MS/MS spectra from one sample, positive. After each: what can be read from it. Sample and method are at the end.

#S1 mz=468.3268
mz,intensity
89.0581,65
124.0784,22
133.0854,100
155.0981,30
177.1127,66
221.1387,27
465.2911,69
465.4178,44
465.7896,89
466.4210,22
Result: Formula: undetermined. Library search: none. Elutes at 6.3 min.

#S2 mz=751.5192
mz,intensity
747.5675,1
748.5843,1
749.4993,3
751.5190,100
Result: Tentative composition C43H77O6P2+. A better scan would help confirm this. Elutes at 6.3 min.

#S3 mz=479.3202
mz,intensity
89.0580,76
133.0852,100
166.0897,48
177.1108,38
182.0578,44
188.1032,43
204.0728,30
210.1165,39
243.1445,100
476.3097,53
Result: Formula: undetermined. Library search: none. Elutes at 6.3 min.

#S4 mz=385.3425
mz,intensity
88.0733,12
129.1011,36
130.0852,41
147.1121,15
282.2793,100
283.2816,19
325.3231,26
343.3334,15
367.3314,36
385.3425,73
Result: Mass differences fit H2O to 367.3314. Fragments with one fitting formula: 147.1121 C6H15N2O2+. Formula: undetermined. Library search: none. Elutes at 6.3 min.

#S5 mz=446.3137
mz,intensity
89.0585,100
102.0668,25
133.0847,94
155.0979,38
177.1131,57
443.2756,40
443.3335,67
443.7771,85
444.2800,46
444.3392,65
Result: Formula: undetermined. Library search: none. Elutes at 6.3 min.

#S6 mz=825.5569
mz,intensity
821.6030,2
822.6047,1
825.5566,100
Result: Tentative composition C40H82NaO15+. This ion alone may not settle the call. Elutes at 6.3 min.

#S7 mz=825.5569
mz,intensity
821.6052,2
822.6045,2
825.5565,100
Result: Tentative composition C40H82NaO15+. This ion alone may not settle the call. Elutes at 6.3 min.

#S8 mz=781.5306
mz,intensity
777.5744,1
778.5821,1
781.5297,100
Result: Tentative composition C38H78NaO14+. This ion alone may not settle the call. Elutes at 6.3 min.

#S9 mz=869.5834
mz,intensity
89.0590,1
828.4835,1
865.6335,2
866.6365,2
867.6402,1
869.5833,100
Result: Tentative composition C42H86NaO16+. This ion alone may not settle the call. Elutes at 6.3 min.

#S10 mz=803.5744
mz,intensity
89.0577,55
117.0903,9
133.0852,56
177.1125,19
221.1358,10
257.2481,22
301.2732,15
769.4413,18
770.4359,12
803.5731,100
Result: Likely formula C40H82O15 ([M+H]+, ion C40H83O15+). A better scan would help confirm this. Elutes at 6.3 min.
Chance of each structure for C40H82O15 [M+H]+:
CCCCCCCCCCCCOCCOCCOCCOCCOCCOCCOCCOCCOCCOCCOCCOCCOCCOCCO 0.28
not listed 0.72
Annotated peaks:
117.0903 C6H13O2+
133.0852 C6H13O3+
177.1125 C8H17O4+
257.2481 C16H33O2+
301.2732 C18H37O3+
803.5731 C40H83O15+ precursor

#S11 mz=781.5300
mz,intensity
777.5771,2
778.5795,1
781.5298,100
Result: Tentative composition C38H78NaO14+. This ion alone may not settle the call. Elutes at 6.4 min.

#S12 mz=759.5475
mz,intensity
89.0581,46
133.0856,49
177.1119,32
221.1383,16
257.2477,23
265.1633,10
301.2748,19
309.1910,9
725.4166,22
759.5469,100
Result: [M+H]+ of C38H78O14; a weak lead is CCCCCCCCCCCCOCCOCCOCCOCCOCCOCCOCCOCCOCCOCCOCCOCCOCCO or something close to it. Likely class: Organooxygen compounds. Elutes at 6.4 min.
Chance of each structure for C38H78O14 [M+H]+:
CCCCCCCCCCCCOCCOCCOCCOCCOCCOCCOCCOCCOCCOCCOCCOCCOCCO 0.38
not listed 0.62
Annotated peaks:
133.0856 C6H13O3+
177.1119 C8H17O4+
221.1383 C10H21O5+
257.2477 C16H33O2+
265.1633 C12H25O6+
309.1910 C14H29O7+
759.5469 C38H79O14+ precursor

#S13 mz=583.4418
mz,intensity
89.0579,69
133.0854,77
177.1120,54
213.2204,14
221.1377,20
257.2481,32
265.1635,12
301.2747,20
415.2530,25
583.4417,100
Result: [M+H]+ of C30H62O10; a weak lead is Polidocanol, CCCCCCCCCCCCOCCOCCOCCOCCOCCOCCOCCOCCOCCO or something close to it. Likely class: Organooxygen compounds. Elutes at 6.4 min.
Chance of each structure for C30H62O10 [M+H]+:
Polidocanol, CCCCCCCCCCCCOCCOCCOCCOCCOCCOCCOCCOCCOCCO 0.58
not listed 0.42
Annotated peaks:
133.0854 C6H13O3+
177.1120 C8H17O4+
213.2204 C14H29O+
221.1377 C10H21O5+
257.2481 C16H33O2+
265.1635 C12H25O6+
415.2530 C18H39O10+
583.4417 C30H63O10+ precursor

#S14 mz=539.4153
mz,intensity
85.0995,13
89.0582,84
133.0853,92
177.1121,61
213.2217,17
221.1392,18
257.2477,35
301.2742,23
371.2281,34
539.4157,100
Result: [M+H]+ of C28H58O9; a weak lead is Octaethylene glycol monododecyl ether, CCCCCCCCCCCCOCCOCCOCCOCCOCCOCCOCCOCCO or something close to it. Likely class: Organooxygen compounds. Elutes at 6.4 min.
Chance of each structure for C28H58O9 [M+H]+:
Octaethylene glycol monododecyl ether, CCCCCCCCCCCCOCCOCCOCCOCCOCCOCCOCCOCCO 0.51
not listed 0.49
Annotated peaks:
133.0853 C6H13O3+
177.1121 C8H17O4+
213.2217 C14H29O+
257.2477 C16H33O2+
301.2742 C18H37O3+
371.2281 C16H35O9+
539.4157 C28H59O9+ precursor

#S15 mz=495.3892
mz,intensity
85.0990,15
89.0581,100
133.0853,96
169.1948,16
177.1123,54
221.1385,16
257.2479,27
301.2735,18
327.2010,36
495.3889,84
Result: Likely formula C26H54O8 ([M+H]+, ion C26H55O8+). Likely class: Organooxygen compounds. Elutes at 6.4 min.
Chance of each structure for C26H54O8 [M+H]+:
Dodecylheptaglycol, CCCCCCCCCCCCOCCOCCOCCOCCOCCOCCOCCO 0.48
not listed 0.52
Annotated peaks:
133.0853 C6H13O3+
169.1948 C12H25+
177.1123 C8H17O4+
221.1385 C10H21O5+
257.2479 C16H33O2+
301.2735 C18H37O3+
327.2010 C14H31O8+
495.3889 C26H55O8+ precursor

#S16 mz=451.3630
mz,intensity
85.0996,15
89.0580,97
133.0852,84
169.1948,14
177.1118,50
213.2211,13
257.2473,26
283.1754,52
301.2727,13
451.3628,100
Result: Likely formula C24H50O7 ([M+H]+, ion C24H51O7+). Likely class: Organooxygen compounds. Elutes at 6.4 min.
Chance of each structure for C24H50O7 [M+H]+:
Hexaethylene glycol monododecyl ether, CCCCCCCCCCCCOCCOCCOCCOCCOCCOCCO 0.46
not listed 0.54
Annotated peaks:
169.1948 C12H25+
213.2211 C14H29O+
257.2473 C16H33O2+
283.1754 C12H27O7+
301.2727 C18H37O3+
451.3628 C24H51O7+ precursor

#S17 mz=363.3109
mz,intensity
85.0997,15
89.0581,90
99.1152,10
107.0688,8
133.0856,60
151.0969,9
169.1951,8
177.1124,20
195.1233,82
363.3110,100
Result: The ion is C20H43O5+. Likely class: Organooxygen compounds. Elutes at 6.5 min.
Annotated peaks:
151.0969 C6H15O4+
169.1951 C12H25+
195.1233 C8H19O5+
363.3110 C20H43O5+ precursor

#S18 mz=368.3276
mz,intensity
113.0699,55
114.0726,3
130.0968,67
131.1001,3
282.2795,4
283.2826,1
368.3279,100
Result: Tentative composition C21H42N3O2+. This ion alone may not settle the call. Elutes at 6.5 min.
Annotated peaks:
113.0699 C5H9N2O+
130.0968 C5H12N3O+
282.2795 C18H36NO+ loss of C3H6N2O
368.3279 C21H42N3O2+ precursor

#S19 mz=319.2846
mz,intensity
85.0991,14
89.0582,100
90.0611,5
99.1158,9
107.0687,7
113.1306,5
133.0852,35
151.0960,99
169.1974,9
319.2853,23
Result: Likely formula C18H38O4 ([M+H]+, ion C18H39O4+). A better scan would help confirm this. Elutes at 6.5 min.
Annotated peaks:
99.1158 C7H15+
151.0960 C6H15O4+
319.2853 C18H39O4+ precursor

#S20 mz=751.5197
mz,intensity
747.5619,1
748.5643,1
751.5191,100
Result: The ion is C37H76NaO13+. This ion alone may not settle the call. Elutes at 6.5 min.

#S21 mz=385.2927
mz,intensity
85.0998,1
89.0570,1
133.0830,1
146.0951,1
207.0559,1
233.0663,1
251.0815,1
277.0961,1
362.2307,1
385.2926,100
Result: Tentative composition C20H42NaO5+. This ion alone may not settle the call. Elutes at 6.5 min.

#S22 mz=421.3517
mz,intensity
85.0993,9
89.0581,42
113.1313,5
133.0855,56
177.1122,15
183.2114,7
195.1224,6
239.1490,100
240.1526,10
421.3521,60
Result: Likely formula C23H48O6 ([M+H]+, ion C23H49O6+). A better scan would help confirm this. Elutes at 6.6 min.
Chance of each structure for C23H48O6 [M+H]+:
2-[2-[2-[2-(2-tridecoxyethoxy)ethoxy]ethoxy]ethoxy]ethanol, CCCCCCCCCCCCCOCCOCCOCCOCCOCCO 0.30
CCCCCCCC(CCCCC)OCCOCCOCCOCCOCCO 0.06
CCCCCCCCC(CCCC)OCCOCCOCCOCCOCCO 0.05
CCCCCCCOCCOCCOCCOCCOCCOCCCCCC 0.03
not listed 0.56
Annotated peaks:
113.1313 C8H17+
183.2114 C13H27+
195.1224 C8H19O5+
239.1490 C10H23O6+
421.3521 C23H49O6+ precursor

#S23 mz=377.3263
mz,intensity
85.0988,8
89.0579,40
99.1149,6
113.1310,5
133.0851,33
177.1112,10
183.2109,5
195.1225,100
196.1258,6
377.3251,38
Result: Likely formula C21H44O5 ([M+H]+, ion C21H45O5+). A better scan would help confirm this. Elutes at 6.6 min.
Chance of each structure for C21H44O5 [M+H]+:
2-[2-[2-(2-tridecoxyethoxy)ethoxy]ethoxy]ethanol, CCCCCCCCCCCCCOCCOCCOCCOCCO 0.28
1-[2-[2-[2-(2-pentoxyethoxy)ethoxy]ethoxy]ethoxy]octane, CCCCCCCCOCCOCCOCCOCCOCCCCC 0.03
1-[2-[2-[2-(2-hexoxyethoxy)ethoxy]ethoxy]ethoxy]heptane, CCCCCCCOCCOCCOCCOCCOCCCCCC 0.03
not listed 0.66
Annotated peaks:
183.2109 C13H27+
195.1225 C8H19O5+
377.3251 C21H45O5+ precursor

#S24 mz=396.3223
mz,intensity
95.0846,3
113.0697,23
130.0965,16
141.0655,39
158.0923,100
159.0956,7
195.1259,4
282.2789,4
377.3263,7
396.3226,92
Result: Tentative composition C22H42N3O3+. Likely class: Carboxylic acids and derivatives. Elutes at 6.6 min.
Annotated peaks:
113.0697 C5H9N2O+
130.0965 C5H12N3O+
141.0655 C6H9N2O2+
158.0923 C6H12N3O2+
396.3226 C22H42N3O3+ precursor

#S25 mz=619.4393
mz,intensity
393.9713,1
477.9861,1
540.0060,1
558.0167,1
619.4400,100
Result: The ion is C31H64NaO10+. This ion alone may not settle the call. Elutes at 6.6 min.

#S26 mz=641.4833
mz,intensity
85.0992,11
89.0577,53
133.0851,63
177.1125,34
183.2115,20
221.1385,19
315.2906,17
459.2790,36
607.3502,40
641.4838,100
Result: Tentative composition C33H69O11+. A better scan would help confirm this. Elutes at 6.6 min.
Chance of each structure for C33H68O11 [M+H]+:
C13-Alcohol-10-ethoxylate, CCCCCCCCCCCCCOCCOCCOCCOCCOCCOCCOCCOCCOCCOCCO 0.10
not listed 0.90
Annotated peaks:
133.0851 C6H13O3+
177.1125 C8H17O4+
221.1385 C10H21O5+
459.2790 C20H43O11+
641.4838 C33H69O11+ precursor

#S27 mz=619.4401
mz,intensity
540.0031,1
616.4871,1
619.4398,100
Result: The ion is C31H64NaO10+. This ion alone may not settle the call. Elutes at 6.6 min.

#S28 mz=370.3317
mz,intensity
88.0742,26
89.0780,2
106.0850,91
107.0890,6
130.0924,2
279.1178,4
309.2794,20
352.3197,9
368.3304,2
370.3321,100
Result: The ion is C22H44NO3+. A better scan would help confirm this. Elutes at 6.6 min.

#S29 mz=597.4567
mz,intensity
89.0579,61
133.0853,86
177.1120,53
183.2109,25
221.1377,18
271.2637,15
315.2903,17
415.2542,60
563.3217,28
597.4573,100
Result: Likely formula C31H64O10 ([M+H]+, ion C31H65O10+). Likely class: Organooxygen compounds. Elutes at 6.6 min.
Chance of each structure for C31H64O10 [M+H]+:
CCCCCCCCCCCCCOCCOCCOCCOCCOCCOCCOCCOCCOCCO 0.35
CCCCCCCCCCC(C)COCCOCCOCCOCCOCCOCCOCCOCCOCCO 0.04
CC(C)CCCCCCCCCCOCCOCCOCCOCCOCCOCCOCCOCCOCCO 0.04
CCCCCCCC(CCCCC)OCCOCCOCCOCCOCCOCCOCCOCCOCCO 0.03
not listed 0.54
Annotated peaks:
133.0853 C6H13O3+
177.1120 C8H17O4+
183.2109 C13H27+
221.1377 C10H21O5+
271.2637 C17H35O2+
415.2542 C18H39O10+
597.4573 C31H65O10+ precursor

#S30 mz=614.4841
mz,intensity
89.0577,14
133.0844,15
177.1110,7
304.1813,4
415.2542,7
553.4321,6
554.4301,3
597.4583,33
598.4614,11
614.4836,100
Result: [M+NH4]+ of C31H64O10; a weak lead is CCCCCCCCCCCCCOCCOCCOCCOCCOCCOCCOCCOCCOCCO or something close to it. Likely class: Organooxygen compounds. Elutes at 6.6 min.
Chance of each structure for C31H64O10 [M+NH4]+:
CCCCCCCCCCCCCOCCOCCOCCOCCOCCOCCOCCOCCOCCO 0.37
CC(C)CCCCCCCCCCOCCOCCOCCOCCOCCOCCOCCOCCOCCO 0.06
CCCCCCCCCCC(C)COCCOCCOCCOCCOCCOCCOCCOCCOCCO 0.04
not listed 0.53
Annotated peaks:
177.1110 C8H17O4+
415.2542 C18H39O10+
553.4321 C29H61O9+ loss of C2H7NO
597.4583 C31H65O10+ loss of NH3
614.4836 C31H68NO10+ precursor

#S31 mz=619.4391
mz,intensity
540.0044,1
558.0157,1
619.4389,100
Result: The ion is C31H64NaO10+. This ion alone may not settle the call. Elutes at 6.6 min.

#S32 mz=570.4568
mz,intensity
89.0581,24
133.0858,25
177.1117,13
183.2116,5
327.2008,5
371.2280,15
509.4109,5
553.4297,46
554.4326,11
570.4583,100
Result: The ion is C29H64NO9+. A better scan would help confirm this. Elutes at 6.7 min.
Chance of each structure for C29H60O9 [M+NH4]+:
CCCCCCCCCCCCCOCCOCCOCCOCCOCCOCCOCCOCCO 0.19
not listed 0.81
Annotated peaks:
133.0858 C6H13O3+
177.1117 C8H17O4+
327.2008 C14H31O8+
371.2280 C16H35O9+
553.4297 C29H61O9+ loss of NH3
570.4583 C29H64NO9+ precursor

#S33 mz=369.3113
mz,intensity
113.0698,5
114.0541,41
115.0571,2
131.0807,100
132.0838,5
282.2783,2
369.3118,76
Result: Likely formula C21H40N2O3 ([M+H]+, ion C21H41N2O3+). Elutes at 6.7 min.
Chance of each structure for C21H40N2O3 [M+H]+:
CCCCCCCCCCCCCCCC(=O)NCCN1CCOC1=O (in silico) 0.19
not listed 0.81
Annotated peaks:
113.0698 C5H9N2O+
114.0541 C5H8NO2+
131.0807 C5H11N2O2+
369.3118 C21H41N2O3+ precursor

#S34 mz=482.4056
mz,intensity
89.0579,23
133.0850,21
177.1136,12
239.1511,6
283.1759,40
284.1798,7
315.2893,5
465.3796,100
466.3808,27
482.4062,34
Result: Likely formula C25H52O7 ([M+NH4]+, ion C25H56NO7+). Likely class: Organooxygen compounds. A better scan would help confirm this. Elutes at 6.7 min.
Chance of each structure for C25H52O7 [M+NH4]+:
CCCCCCCCCCCCCOCCOCCOCCOCCOCCOCCO 0.20
CCCCCCCCCCCC(C)OCCOCCOCCOCCOCCOCCO (in silico) 0.09
not listed 0.71
Annotated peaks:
283.1759 C12H27O7+
465.3796 C25H53O7+ loss of NH3
482.4062 C25H56NO7+ precursor
